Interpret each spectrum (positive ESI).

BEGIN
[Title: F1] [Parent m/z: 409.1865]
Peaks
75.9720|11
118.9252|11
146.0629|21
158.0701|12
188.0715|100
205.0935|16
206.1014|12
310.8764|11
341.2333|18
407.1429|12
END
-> Tentative composition C22H25N4O4+. Confidence 0.63. It comes off at 1.5 min.
Peak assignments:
- 158.0701 C9H8N3+
- 188.0715 C11H10NO2+
- 205.0935 C6H13N4O4+

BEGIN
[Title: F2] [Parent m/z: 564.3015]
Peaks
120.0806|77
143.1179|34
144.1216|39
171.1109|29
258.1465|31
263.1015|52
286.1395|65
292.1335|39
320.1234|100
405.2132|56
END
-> Tentative composition C27H42N5O8+. A better scan would help confirm this. Confidence 0.81. It comes off at 3.6 min.
Peak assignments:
- 120.0806 C8H10N+
- 143.1179 C7H15N2O+
- 263.1015 C13H15N2O4+
- 286.1395 C12H20N3O5+
- 292.1335 C19H18NO2+
- 320.1234 C15H18N3O5+
- 405.2132 C20H29N4O5+ (loss of C7H13NO3)

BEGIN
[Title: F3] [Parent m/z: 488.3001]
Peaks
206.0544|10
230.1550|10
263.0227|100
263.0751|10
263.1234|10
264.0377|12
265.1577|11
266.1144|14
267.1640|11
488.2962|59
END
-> Tentative composition C26H43NNaO6+. A better scan would help confirm this. It comes off at 4.4 min.

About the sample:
Organism listed for the study: Pseudomonas aeruginosa group
Acquired on: maXis
Setting: pH 6
Material: sputum culture in artificial CF medium
Health: cystic fibrosis
Study: WinCF pH Experiments
